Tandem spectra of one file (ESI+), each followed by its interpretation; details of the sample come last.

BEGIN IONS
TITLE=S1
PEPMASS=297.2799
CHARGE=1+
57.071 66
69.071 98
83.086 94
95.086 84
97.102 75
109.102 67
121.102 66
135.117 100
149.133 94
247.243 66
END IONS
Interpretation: Tentative formulas, best first: C19H37O2+ (79% of fragment height). The first would be C19H36O2 as [M+H]+. Under C19H37O2+: peaks explained: 247.243 C18H31+, 149.133 C11H17+, 135.117 C10H15+, 121.102 C9H13+, 109.102 C8H13+, 97.102 C7H13+, 95.086 C7H11+, 83.086 C6H11+, 69.071 C5H9+, 57.071 C4H9+. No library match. Elutes at 576 s.

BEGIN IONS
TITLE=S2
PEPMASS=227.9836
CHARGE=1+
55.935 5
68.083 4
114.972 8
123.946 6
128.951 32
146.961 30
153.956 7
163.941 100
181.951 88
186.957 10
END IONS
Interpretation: Likely inorganic or metal-containing ion. Estimated probability 0.80. Elutes at 577 s.

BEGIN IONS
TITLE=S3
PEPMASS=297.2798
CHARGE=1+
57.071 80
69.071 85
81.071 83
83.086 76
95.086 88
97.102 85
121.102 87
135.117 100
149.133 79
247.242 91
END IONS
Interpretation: Low-mass fragments fit 97.102 C7H13+, 95.086 C7H11+, 83.086 C6H11+, 81.071 C6H9+, 69.071 C5H9+. No confident formula. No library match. Elutes at 578 s.

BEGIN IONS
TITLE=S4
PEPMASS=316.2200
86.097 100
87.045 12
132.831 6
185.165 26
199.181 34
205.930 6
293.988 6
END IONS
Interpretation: Low-mass fragments fit 87.045 C4H7O2+, 86.097 C5H12N+. Commonly read as 86.097 (leucine or isoleucine immonium), though other structures fit. No confident formula. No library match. Elutes at 578 s.

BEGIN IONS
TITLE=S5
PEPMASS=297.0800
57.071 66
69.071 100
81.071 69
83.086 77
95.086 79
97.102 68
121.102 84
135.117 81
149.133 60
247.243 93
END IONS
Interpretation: Low-mass fragments fit 135.117 C10H15+, 121.102 C9H13+, 97.102 C7H13+, 95.086 C7H11+, 83.086 C6H11+, 81.071 C6H9+, 69.071 C5H9+. No confident formula. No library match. Elutes at 578 s.

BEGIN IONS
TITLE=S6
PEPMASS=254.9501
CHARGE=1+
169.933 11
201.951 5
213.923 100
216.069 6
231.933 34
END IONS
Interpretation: Likely inorganic or metal-containing ion. This scan alone may not settle the call. Estimated probability 0.78. Elutes at 578 s.

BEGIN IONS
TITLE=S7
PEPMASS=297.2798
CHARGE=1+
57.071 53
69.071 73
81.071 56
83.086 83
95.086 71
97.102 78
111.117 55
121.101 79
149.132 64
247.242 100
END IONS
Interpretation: Low-mass fragments fit 111.117 C8H15+, 97.102 C7H13+, 95.086 C7H11+, 83.086 C6H11+, 81.071 C6H9+, 69.071 C5H9+. No confident formula. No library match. Elutes at 579 s.

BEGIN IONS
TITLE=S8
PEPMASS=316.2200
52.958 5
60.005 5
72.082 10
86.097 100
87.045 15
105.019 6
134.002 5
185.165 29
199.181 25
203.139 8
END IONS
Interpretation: Low-mass fragments fit 105.019 C3H5O4+, 87.045 C4H7O2+, 86.097 C5H12N+, 72.082 C4H10N+. Commonly read as 86.097 (leucine or isoleucine immonium), though other structures fit. No confident formula. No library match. Elutes at 580 s.

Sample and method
Organism: Streptomyces coelicolor
Acquired on: Diones UltiMate 3000
Preparation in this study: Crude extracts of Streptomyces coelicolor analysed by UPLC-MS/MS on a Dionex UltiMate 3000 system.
Dataset: Streptomyces data August 2019
